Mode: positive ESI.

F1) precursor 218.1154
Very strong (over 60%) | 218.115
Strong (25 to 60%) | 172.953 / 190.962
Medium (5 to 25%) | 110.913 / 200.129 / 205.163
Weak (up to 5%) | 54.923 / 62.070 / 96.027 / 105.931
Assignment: The ion is C11H17NNaO2+. This ion alone may not settle the call. It comes off at 2.8 min.

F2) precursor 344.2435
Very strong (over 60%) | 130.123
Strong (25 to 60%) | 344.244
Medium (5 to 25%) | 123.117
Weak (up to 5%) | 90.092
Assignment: Assigned ions: 130.123 C7H16NO+, 123.117 C9H15+, 90.092 C4H12NO+. Best ion formula, uncertain: C18H34NO5+. Confidence 0.81. It comes off at 3.0 min.

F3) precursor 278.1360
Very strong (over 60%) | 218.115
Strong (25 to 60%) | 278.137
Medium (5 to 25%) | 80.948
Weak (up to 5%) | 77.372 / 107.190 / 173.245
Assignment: Precursor loses C2H4O2 to 218.115. Best ion formula, uncertain: C13H21NNaO4+. Confidence 0.77. It comes off at 3.3 min.

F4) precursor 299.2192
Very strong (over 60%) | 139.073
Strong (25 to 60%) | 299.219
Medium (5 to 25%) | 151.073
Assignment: C13H27N6O2+; most likely C13H26N6O2 as [M+H]+. No structure assigned. A better scan would help confirm this. Confidence 0.91. It comes off at 4.1 min.
Chance of each structure for C13H26N6O2 [M+H]+: 2-N,4-N-bis(butoxymethyl)-1,3,5-triazine-2,4,6-triamine, CCCCOCNc1nc(N)nc(NCOCCCC)n1 0.38; 2-N,2-N-bis(butoxymethyl)-1,3,5-triazine-2,4,6-triamine, CCCCOCN(COCCCC)c1nc(N)nc(N)n1 0.20; not listed 0.42

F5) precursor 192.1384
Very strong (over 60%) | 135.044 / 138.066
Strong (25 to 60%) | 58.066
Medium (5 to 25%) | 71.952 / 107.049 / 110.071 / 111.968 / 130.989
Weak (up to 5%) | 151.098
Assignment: Best ion formula, uncertain: C12H18NO+. This spectrum alone may not be enough to confirm it. Much of the strong signal is not assigned to this ion. It comes off at 4.6 min.

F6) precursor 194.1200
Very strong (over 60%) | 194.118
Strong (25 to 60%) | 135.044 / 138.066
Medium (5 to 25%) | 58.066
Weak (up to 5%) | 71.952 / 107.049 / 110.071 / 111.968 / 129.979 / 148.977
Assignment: Unknown. It comes off at 5.2 min.

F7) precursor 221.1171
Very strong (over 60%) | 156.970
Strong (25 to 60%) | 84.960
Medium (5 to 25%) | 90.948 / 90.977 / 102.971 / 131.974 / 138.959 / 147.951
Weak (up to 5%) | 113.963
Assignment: Best ion formula, uncertain: C13H17O3+. This spectrum alone may not be enough to confirm it. Much of the strong signal is not assigned to this ion. It comes off at 5.7 min.

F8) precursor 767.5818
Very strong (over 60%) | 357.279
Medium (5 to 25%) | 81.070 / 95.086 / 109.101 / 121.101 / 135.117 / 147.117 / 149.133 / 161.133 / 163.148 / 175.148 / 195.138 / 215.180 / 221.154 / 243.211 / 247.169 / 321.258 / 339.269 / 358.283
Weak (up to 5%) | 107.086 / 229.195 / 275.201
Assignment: Assigned ions: 357.279 C24H37O2+, 339.269 C24H35O+. Tentatively CC(CCC(=O)OC1CCC2(C)C(CCC3C2CC(O)C2(C)C(C(C)CCC(=O)O)CCC32)C1)C1CCC2C3CCC4CC(O)CCC4(C)C3CC(O)C12C or a related isomer (C48H78O7, [M+H]+). Confidence 0.51. It comes off at 5.8 min.

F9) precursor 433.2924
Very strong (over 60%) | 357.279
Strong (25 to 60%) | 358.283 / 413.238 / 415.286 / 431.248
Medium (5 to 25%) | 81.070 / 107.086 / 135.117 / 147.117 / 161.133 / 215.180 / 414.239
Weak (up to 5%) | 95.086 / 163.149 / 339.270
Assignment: Unknown. It comes off at 5.8 min.

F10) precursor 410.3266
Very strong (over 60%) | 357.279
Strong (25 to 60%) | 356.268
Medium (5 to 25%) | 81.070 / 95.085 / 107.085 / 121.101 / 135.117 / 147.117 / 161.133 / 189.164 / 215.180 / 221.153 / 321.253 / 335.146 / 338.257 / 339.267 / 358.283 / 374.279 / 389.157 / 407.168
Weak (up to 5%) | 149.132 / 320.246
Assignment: Peaks explained: 357.279 C24H37O2+, 339.267 C24H35O+. [M+NH4]+ of C24H40O4; probably Deoxycholic acid, CC(CCC(=O)O)C1CCC2C3CCC4CC(O)CCC4(C)C3CC(O)C12C or a near isomer. Confidence 0.81. It comes off at 5.8 min.
Chance of each structure for C24H40O4 [M+NH4]+: Deoxycholic acid, CC(CCC(=O)O)C1CCC2C3CCC4CC(O)CCC4(C)C3CC(O)C12C 0.39; Hyodeoxycholic acid, CC(CCC(=O)O)C1CCC2C3CC(O)C4CC(O)CCC4(C)C3CCC12C 0.08; ChenoDeoxyCholic acid, CC(CCC(=O)O)C1CCC2C3C(O)CC4CC(O)CCC4(C)C3CCC12C 0.08; CC(CCC(=O)O)C1CCC2C3CCC4CC(O)CCC4(C)C3C(O)CC12C 0.04; 11beta,12beta-Dihydroxy-5beta-cholan-24-oic Acid, CC(CCC(=O)O)C1CCC2C3CCC4CCCCC4(C)C3C(O)C(O)C12C 0.04; not listed 0.37

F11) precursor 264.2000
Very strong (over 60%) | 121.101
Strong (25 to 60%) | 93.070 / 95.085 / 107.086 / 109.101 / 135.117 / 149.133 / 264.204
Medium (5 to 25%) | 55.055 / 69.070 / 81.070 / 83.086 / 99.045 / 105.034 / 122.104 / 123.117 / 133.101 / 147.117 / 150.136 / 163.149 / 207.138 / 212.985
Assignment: Tentative formulas, best first: C13H30NO2S+ (86% of fragment height). It comes off at 5.8 min.

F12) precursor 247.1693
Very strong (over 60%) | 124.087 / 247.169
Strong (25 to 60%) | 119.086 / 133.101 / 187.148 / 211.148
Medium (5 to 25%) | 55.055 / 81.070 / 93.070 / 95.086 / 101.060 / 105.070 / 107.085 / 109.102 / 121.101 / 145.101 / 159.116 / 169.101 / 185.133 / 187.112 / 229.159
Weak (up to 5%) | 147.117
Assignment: Precursor loses H2O to 229.159, 2 H2O to 211.148, C2H4O2 to 187.148. Assigned ions: 211.148 C16H19+, 187.148 C14H19+, 133.101 C10H13+, 119.086 C9H11+. The ion is C16H23O2+. Confidence 1.00. It comes off at 5.8 min.

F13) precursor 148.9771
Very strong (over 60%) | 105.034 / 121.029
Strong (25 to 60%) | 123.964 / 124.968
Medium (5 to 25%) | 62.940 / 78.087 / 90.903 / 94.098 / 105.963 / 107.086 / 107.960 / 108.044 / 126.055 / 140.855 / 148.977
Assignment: Likely inorganic or metal-containing ion. A better scan would help confirm this. Confidence 0.78. It comes off at 6.3 min.

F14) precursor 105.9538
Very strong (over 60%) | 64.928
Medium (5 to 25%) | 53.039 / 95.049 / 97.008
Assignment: Likely inorganic or metal-containing ion. A better scan would help confirm this. Confidence 0.78. It comes off at 6.4 min.

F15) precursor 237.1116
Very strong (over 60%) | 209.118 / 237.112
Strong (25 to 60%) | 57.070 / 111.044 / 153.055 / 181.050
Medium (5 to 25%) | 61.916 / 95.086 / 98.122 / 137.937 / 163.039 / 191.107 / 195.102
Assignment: Precursor loses CH2O2 to 191.107, C4H8 to 181.050. The ion is C13H17O4+. A better scan would help confirm this. Confidence 0.92. It comes off at 6.5 min.

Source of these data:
Instrument: Q Exactive
Study design: Reference standards of bile acids and related lipids were analysed by LC-MS/MS to build a spectral library. Runs are individual standards, standard mixes, blanks and washes, so no biological comparison is designed.
This injection: run type: standard; method: C18 reverse phase, positive ESI, Q Exactive
Project: ONR Primary Bile acids
